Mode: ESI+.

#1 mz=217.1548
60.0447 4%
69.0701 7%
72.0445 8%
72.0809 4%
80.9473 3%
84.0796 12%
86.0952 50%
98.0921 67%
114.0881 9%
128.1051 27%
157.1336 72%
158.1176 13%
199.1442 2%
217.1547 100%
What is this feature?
Composition C10H21N2O3+; not identified further. This scan alone may not settle the call. Retention 2.2 min.
Fragment ions: m/z 60.0447 C2H6NO+ loss of C8H15NO2 | m/z 69.0701 C5H9+ loss of C5H12N2O3 | m/z 72.0445 C3H6NO+ loss of C7H15NO2 | m/z 72.0809 C4H10N+ loss of C6H11NO3 | m/z 84.0796 C5H10N+ loss of C5H11NO3 | m/z 86.0952 C5H12N+ loss of C5H9NO3 | m/z 157.1336 C8H17N2O+ loss of C2H4O2 | m/z 158.1176 C8H16NO2+ loss of C2H5NO | m/z 217.1547 C10H21N2O3+ precursor

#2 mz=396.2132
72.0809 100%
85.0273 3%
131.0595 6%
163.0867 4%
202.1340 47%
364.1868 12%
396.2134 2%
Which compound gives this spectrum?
Best ion formula, uncertain: C19H30N3O6+. Retention 2.2 min.
Fragment ions: m/z 72.0809 C4H10N+ | m/z 131.0595 C8H7N2+ | m/z 202.1340 C12H16N3+ loss of C7H14O6 | m/z 396.2134 C19H30N3O6+ precursor

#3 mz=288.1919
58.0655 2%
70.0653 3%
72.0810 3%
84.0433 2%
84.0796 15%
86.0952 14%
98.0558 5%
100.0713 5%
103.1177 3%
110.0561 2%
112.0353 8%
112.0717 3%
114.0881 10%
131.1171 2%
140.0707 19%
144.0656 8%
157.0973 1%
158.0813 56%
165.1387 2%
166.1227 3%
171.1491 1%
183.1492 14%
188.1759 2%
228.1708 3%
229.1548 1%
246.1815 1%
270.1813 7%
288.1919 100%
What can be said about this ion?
Tentatively N1-succinyl,N8-acetylspermidine, CC(=O)NCCCCNCCCNC(=O)CCC(=O)O (C13H25N3O4, [M+H]+). Retention 2.2 min.
Fragment ions: m/z 58.0655 C3H8N+ | m/z 70.0653 C4H8N+ | m/z 72.0810 C4H10N+ | m/z 84.0433 C4H6NO+ | m/z 84.0796 C5H10N+ | m/z 86.0952 C5H12N+ | m/z 140.0707 C7H10NO2+ loss of C6H16N2O2 | m/z 144.0656 C6H10NO3+ loss of C7H16N2O | m/z 158.0813 C7H12NO3+ loss of C6H14N2O | m/z 166.1227 C10H16NO+ loss of C3H10N2O3 | m/z 183.1492 C10H19N2O+ loss of C3H7NO3 | m/z 288.1919 C13H26N3O4+ precursor
Ranked candidates for C13H25N3O4 [M+H]+: N1-succinyl,N8-acetylspermidine, CC(=O)NCCCCNCCCNC(=O)CCC(=O)O 58% | N1-acetyl,N8-succinylspermidine, CC(=O)NCCCNCCCCNC(=O)CCC(=O)O 10% | something else 32%

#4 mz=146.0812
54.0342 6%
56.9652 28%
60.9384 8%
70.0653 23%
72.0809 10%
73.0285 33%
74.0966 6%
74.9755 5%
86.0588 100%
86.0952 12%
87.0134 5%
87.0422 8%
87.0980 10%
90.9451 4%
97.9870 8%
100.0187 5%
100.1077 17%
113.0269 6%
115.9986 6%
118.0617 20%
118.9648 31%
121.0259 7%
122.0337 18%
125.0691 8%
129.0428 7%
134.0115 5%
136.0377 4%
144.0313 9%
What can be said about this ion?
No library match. Formula: undetermined. Losses from the precursor: C2H4O2 to 86.0588, C2H2O3 to 72.0809. Small ions: 74.0966 C4H12N+, 73.0285 C3H5O2+, 72.0809 C4H10N+, 70.0653 C4H8N+. Commonly read as 70.0653 (proline immonium), though other structures fit. Retention 2.3 min.

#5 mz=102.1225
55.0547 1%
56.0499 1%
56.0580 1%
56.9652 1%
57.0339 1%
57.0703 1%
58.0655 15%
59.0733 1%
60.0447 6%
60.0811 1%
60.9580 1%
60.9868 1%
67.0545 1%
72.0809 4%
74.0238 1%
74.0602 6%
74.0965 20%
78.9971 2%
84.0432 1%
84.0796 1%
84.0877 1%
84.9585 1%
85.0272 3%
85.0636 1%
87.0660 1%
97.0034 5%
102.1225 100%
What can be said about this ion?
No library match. Formula: undetermined. Retention 2.3 min.

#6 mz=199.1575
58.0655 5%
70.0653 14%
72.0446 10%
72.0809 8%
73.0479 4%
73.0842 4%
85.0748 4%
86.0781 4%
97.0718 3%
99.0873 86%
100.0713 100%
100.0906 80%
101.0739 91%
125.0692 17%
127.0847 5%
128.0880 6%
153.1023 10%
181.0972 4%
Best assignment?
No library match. Formula: undetermined. Small ions: 72.0809 C4H10N+, 72.0446 C3H6NO+, 70.0653 C4H8N+. Retention 2.3 min.

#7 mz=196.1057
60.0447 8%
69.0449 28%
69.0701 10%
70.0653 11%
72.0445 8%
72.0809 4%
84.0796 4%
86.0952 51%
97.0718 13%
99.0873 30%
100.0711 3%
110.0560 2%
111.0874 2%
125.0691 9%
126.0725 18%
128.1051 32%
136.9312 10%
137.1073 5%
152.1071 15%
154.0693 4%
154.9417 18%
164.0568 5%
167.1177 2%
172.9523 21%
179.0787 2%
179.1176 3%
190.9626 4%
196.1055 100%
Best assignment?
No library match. Formula: undetermined. Small ions: 72.0809 C4H10N+, 72.0445 C3H6NO+, 70.0653 C4H8N+, 69.0701 C5H9+, 69.0449 C3H5N2+. Commonly read as 70.0653 (proline immonium), though other structures fit. Retention 2.4 min.

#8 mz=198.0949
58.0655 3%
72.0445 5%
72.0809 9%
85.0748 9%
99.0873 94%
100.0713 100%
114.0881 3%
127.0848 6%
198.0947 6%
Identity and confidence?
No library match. Formula: undetermined. Small ions: 72.0809 C4H10N+, 72.0445 C3H6NO+. Retention 2.4 min.

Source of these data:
Source: Caenorhabditis elegans
Mass spectrometer: Q Exactive HF
Study design: Comparative metabolomics of C. elegans mutants lacking lysosome-related organelles (glo-1) or carboxylesterases (cest genes) against wild type, to find which modular ascarosides and glucosides depend on them. Worm body (endo) and spent medium (exo) extracts were analysed.
Method: positive ion mode
Genotype: cest-33 mutant
Material: spent medium (exo-metabolome)
Dataset: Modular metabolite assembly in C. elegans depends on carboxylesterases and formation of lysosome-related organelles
